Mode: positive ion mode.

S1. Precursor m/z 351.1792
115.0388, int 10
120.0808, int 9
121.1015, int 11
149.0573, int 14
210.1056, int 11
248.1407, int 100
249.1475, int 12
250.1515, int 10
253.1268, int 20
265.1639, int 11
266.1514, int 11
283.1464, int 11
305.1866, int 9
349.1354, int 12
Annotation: Fragments with one fitting formula: 121.1015 C9H13+, 120.0808 C8H10N+, 115.0388 C5H7O3+. No formula scored well. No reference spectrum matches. Observed at 162 s.

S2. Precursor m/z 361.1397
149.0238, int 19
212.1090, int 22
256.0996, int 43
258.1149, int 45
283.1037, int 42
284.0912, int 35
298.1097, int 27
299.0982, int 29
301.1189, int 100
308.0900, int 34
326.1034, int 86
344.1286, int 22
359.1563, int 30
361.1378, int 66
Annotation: Best ion formula, uncertain: C18H21N2O6+. A better scan would help confirm this. Observed at 168 s.

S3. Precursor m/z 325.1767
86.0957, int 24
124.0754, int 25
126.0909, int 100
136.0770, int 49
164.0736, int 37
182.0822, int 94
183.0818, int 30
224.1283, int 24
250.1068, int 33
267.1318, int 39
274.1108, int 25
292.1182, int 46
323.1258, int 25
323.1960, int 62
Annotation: Best ion formula, uncertain: C16H25N2O5+. This ion alone may not settle the call. Observed at 167 s.

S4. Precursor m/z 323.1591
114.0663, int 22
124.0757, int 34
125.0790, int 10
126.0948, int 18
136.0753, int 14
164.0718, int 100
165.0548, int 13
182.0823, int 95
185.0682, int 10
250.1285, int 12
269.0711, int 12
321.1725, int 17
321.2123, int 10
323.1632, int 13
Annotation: Best ion formula, uncertain: C16H23N2O5+. A better scan would help confirm this. Observed at 165 s.

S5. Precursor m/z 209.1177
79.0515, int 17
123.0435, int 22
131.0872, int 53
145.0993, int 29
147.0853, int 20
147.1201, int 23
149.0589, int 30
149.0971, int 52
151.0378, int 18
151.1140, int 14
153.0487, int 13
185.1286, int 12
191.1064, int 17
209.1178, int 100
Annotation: Best ion formula, uncertain: C12H17O3+. Observed at 161 s.

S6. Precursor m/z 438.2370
119.0470, int 7 <C6H5N3+•>
147.0442, int 51 <C9H7O2+ coumaroyl acylium>
148.0482, int 7
201.0608, int 9
204.1037, int 34
221.1306, int 8
274.1920, int 7
275.1788, int 9 <C21H23+ (loss of C4H9N3O4)>
292.2030, int 28
293.2065, int 7
323.0859, int 7
422.1660, int 7
436.2549, int 12
438.2372, int 100 <precursor>
Annotation: Likely Dicoumaroyl Spermidine, O=C(C=Cc1ccc(O)cc1)NCCCCNCCCNC(=O)C=Cc1ccc(O)cc1 (C25H31N3O4, [M+H]+). A better scan would help confirm this. Observed at 170 s.
Structure candidates for C25H31N3O4 [M+H]+, most likely first: Dicoumaroyl Spermidine, O=C(C=Cc1ccc(O)cc1)NCCCCNCCCNC(=O)C=Cc1ccc(O)cc1 74%; something else 26%

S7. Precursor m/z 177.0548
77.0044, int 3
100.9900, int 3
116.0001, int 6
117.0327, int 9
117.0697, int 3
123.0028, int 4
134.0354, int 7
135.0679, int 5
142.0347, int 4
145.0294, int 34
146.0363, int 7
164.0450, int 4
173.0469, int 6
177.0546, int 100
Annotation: C10H9O3+; most likely C10H8O3 as [M+H]+. No structure assigned. Observed at 166 s.

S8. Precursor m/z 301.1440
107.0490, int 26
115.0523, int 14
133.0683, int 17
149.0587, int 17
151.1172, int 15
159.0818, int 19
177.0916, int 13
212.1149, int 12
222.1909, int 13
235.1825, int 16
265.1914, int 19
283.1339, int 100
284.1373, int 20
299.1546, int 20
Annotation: Best ion formula, uncertain: C18H21O4+. Observed at 176 s.

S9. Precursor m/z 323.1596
84.0815, int 5 <C5H10N+>
124.0770, int 13
126.0940, int 5
136.0752, int 15 <C8H10NO+ (loss of C8H13NO4)>
164.0708, int 42 <C9H10NO2+ (loss of C7H13NO3)>
165.0742, int 4
182.0813, int 100 <C9H12NO3+ (loss of C7H11NO2)>
183.0844, int 8
305.1445, int 4
323.1593, int 9 <precursor>
Annotation: Best ion formula, uncertain: C16H23N2O5+. A better scan would help confirm this. Observed at 161 s.

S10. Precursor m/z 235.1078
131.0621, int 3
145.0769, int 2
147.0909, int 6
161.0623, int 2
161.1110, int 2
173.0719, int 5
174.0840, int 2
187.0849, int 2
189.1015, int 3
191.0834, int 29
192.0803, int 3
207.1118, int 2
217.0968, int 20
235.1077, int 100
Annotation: Composition C12H15N2O3+; not identified further. A better scan would help confirm this. Observed at 164 s.

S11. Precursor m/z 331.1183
121.0654, int 7 <C8H9O+>
123.0447, int 21 <C7H7O2+>
149.0586, int 100 <C9H9O2+ (loss of C9H10O4)>
150.0636, int 10
161.0576, int 15
165.0556, int 14
280.0749, int 6
295.0941, int 21
299.0902, int 8 <C17H15O5+ (loss of CH4O)>
312.0940, int 7
313.1086, int 48
314.1144, int 7
329.2258, int 15
331.1165, int 54 <precursor>
Annotation: Composition C18H19O6+; not identified further. A better scan would help confirm this. Observed at 169 s.

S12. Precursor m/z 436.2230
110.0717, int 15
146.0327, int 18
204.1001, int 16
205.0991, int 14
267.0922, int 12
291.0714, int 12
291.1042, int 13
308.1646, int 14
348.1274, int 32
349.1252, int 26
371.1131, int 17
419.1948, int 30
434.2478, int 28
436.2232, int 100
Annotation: Best ion formula, uncertain: C25H30N3O4+. A better scan would help confirm this. Observed at 174 s.

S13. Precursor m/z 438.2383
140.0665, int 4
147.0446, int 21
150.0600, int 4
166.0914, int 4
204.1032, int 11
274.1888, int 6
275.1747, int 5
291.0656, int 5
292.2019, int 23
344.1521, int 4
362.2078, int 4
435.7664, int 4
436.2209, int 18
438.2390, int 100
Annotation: Likely Dicoumaroyl Spermidine, O=C(C=Cc1ccc(O)cc1)NCCCCNCCCNC(=O)C=Cc1ccc(O)cc1 (C25H31N3O4, [M+H]+). Observed at 172 s.

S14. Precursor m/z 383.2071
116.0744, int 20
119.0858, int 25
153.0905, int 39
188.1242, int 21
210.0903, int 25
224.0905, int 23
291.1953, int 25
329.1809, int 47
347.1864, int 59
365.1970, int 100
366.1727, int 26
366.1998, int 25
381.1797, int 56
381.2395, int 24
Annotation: Precursor loses H2O to 365.1970, 2 H2O to 347.1864. Fragments with one fitting formula: 119.0858 C9H11+. No formula scored well. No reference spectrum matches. Observed at 178 s.

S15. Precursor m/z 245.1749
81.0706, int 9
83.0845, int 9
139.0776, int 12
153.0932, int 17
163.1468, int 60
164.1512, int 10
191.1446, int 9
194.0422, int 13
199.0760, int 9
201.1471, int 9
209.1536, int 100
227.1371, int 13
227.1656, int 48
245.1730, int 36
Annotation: C13H25O4+; most likely C13H24O4 as [M+H]+. No structure assigned. Observed at 167 s.

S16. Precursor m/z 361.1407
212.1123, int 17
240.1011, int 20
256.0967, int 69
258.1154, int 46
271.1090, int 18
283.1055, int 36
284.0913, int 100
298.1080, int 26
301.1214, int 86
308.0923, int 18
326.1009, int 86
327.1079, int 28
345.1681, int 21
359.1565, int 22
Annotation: Best ion formula, uncertain: C18H21N2O6+. A better scan would help confirm this. Observed at 167 s.

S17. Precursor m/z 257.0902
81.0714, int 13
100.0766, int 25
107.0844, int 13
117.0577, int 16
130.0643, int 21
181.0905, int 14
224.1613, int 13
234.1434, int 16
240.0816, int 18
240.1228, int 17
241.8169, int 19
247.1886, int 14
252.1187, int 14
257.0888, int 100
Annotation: Composition C12H14N2NaO3+; not identified further. This ion alone may not settle the call. Observed at 166 s.

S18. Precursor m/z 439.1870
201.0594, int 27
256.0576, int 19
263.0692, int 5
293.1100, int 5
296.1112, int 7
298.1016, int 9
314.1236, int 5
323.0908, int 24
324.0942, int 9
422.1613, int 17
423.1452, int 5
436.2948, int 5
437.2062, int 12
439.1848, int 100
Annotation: Best ion formula, uncertain: C24H27N2O6+. Observed at 168 s.

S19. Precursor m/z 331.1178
123.0440, int 16 <C7H7O2+>
149.0592, int 100 <C9H9O2+ (loss of C9H10O4)>
150.0624, int 7
161.0610, int 18
165.0552, int 10 <C9H9O3+ (loss of C9H10O3)>
249.0920, int 5 <C17H13O2+ (loss of CH6O4)>
280.0764, int 9
288.1682, int 6
295.0969, int 14 <C18H15O4+ (loss of 2 H2O)>
313.1094, int 56
314.1088, int 9
329.1364, int 7
329.1830, int 7
331.1162, int 62 <precursor>
Annotation: Composition C18H19O6+; not identified further. A better scan would help confirm this. Observed at 167 s.

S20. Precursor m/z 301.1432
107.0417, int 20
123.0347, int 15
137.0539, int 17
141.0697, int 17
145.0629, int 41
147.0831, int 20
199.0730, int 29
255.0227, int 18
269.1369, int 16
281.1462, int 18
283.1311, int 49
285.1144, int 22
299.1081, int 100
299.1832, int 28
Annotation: Best ion formula, uncertain: C18H21O4+. A better scan would help confirm this. Much of the strong signal is not assigned to this ion. Observed at 180 s.

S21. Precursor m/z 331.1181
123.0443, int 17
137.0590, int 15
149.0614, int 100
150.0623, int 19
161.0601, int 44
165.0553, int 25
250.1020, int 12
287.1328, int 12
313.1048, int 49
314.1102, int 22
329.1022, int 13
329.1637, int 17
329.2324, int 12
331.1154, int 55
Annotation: C18H19O6+; most likely C18H18O6 as [M+H]+. No structure assigned. Observed at 170 s.

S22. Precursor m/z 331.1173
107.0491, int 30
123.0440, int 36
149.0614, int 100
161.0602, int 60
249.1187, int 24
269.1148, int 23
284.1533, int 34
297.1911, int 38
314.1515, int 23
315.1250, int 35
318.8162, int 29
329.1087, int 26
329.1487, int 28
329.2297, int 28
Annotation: Best ion formula, uncertain: C18H19O6+. Much of the strong signal is not assigned to this ion. Observed at 174 s.

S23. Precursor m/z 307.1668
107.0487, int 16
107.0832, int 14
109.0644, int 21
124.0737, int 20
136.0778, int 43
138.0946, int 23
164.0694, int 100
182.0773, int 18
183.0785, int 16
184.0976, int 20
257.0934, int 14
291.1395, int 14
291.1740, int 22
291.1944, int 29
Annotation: Best ion formula, uncertain: C16H23N2O4+. A better scan would help confirm this. Much of the strong signal is not assigned to this ion. Observed at 179 s.

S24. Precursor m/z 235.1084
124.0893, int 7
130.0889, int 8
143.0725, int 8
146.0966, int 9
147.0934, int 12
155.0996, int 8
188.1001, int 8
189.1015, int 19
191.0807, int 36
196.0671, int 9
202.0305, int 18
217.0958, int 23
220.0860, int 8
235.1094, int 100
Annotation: Precursor loses CH2O2 to 189.1015. Candidate ion formulas, none certain: C12H15N2O3+, score 0.75. If right, neutral C12H14N2O3, [M+H]+. If C12H15N2O3+: fragment formulas: 217.0958 C12H13N2O2+, 191.0807 C10H11N2O2+, 189.1015 C11H13N2O+, 146.0966 C10H12N+. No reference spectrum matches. Observed at 168 s.

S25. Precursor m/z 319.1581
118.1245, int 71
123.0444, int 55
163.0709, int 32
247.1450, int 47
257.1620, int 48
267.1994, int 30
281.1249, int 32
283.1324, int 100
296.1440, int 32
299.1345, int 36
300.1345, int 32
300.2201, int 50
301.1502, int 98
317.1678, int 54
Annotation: No formula scored well. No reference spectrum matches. Observed at 179 s.

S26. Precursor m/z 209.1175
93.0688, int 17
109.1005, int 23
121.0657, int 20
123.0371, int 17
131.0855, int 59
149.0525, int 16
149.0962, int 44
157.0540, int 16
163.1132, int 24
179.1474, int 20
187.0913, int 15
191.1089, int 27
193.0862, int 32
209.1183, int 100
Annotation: Composition C12H17O3+; not identified further. Observed at 162 s.

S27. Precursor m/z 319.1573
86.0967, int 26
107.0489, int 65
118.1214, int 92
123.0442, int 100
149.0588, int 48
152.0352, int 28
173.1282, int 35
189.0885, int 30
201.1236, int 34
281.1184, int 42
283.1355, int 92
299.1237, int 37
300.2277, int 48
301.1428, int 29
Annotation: Precursor loses 2 H2O to 283.1355. Fragments with one fitting formula: 86.0967 C5H12N+. Commonly read as 86.0967 (leucine or isoleucine immonium), though other structures fit. No formula scored well. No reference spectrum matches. Observed at 177 s.

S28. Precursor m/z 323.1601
124.0749, int 28 <C7H10NO+ (loss of C9H13NO4)>
136.0753, int 21 <C8H10NO+ (loss of C8H13NO4)>
147.0524, int 6
164.0702, int 78 <C9H10NO2+ (loss of C7H13NO3)>
165.0710, int 20
179.0711, int 6
182.0817, int 100 <C9H12NO3+ (loss of C7H11NO2)>
183.0840, int 14
188.1135, int 6
201.0912, int 7 <C13H13O2+ (loss of C3H10N2O3)>
236.1754, int 7
250.1050, int 8
292.1035, int 6
323.1616, int 15 <precursor>
Annotation: Best ion formula, uncertain: C16H23N2O5+. Observed at 163 s.

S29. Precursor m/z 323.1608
124.0755, int 11 <C7H10NO+ (loss of C9H13NO4)>
136.0768, int 13
164.0703, int 43 <C9H10NO2+ (loss of C7H13NO3)>
165.0728, int 5
182.0813, int 100 <C9H12NO3+ (loss of C7H11NO2)>
183.0836, int 13
321.1616, int 4
323.1627, int 8 <precursor>
Annotation: Best ion formula, uncertain: C16H23N2O5+. A better scan would help confirm this. Observed at 162 s.

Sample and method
Species: Mus musculus
Mass spectrometer: maXis
This injection: antibiotics: none; time: 4 months; material: feces; treatment: normal chow diet; health: no IgA; strain: FVB; extract: ethanol-water (9:1); method: reverse phase C18, ESI positive, maXis Impact HD
Data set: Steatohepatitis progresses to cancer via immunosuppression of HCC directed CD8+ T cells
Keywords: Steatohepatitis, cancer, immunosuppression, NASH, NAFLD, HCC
